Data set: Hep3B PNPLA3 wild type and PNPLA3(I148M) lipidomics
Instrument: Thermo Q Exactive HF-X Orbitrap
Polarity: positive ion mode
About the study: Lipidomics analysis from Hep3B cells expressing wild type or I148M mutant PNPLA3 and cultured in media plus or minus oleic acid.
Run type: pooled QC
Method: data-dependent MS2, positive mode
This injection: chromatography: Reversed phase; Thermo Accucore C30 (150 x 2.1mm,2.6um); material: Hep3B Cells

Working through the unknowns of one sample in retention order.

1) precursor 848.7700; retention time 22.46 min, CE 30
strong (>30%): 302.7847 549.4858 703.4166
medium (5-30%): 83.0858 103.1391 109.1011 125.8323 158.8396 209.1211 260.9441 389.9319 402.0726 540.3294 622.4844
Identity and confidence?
Formula: undetermined. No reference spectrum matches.

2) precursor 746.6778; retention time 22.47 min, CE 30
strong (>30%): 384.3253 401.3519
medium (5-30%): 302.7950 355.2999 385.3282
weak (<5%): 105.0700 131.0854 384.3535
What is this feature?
Tentative formulas, best first: C44H93NO5P+ (73% of fragment height). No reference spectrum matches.

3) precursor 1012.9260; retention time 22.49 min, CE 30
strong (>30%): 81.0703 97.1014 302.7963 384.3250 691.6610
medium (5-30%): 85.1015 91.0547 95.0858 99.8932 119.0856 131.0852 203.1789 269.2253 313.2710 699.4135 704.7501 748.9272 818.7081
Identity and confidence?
Best ion formula, uncertain: C65H122NO6+.

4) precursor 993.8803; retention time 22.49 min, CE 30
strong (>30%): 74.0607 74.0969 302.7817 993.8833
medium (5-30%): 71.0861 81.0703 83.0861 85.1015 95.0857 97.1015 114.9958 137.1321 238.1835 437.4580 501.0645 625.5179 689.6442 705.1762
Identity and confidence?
Composition C63H118NaO6+; not identified further. Another ion of the same compound would help confirm this.

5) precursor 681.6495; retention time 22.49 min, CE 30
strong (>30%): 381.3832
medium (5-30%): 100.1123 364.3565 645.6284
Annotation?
Composition C42H85N2O4+; not identified further.

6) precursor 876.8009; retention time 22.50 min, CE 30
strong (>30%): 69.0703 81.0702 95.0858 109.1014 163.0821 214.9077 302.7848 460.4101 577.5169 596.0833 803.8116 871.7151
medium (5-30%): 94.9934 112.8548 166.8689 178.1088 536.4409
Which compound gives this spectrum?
Best ion formula, uncertain: C55H106NO6+.

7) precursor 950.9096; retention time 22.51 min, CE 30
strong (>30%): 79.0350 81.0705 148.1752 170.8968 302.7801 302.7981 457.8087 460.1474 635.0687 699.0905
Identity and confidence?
Best ion formula, uncertain: C60H120NO6+. Some main peaks are unassigned, so the spectrum may be mixed.

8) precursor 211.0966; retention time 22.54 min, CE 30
strong (>30%): 105.0336 [C7H5O+ (loss of C4H10O3)] 149.0595 [C9H9O2+ (loss of C2H6O2)]
medium (5-30%): 91.0546 [C7H7+ (loss of C4H8O4)] 123.0804 [C8H11O+ (loss of C3H4O3)] 151.0752 [C9H11O2+ (loss of C2H4O2)] 151.1119 153.0909 [C9H13O2+ (loss of C2H2O2)] 193.1222
weak (<5%): 133.1012 [C10H13+ (loss of CH2O4)] 169.0346
What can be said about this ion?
Tentatively 2-(2-Hydroxyethoxy)ethyl benzoate, O=C(OCCOCCO)c1ccccc1 or a related isomer (C11H14O4, [M+H]+). Likely class: Benzene and substituted derivatives. The spectrum may be mixed.
Possible structures for C11H14O4 [M+H]+ (probability): 2-(2-Hydroxyethoxy)ethyl benzoate, O=C(OCCOCCO)c1ccccc1: 46% | not listed: 54%
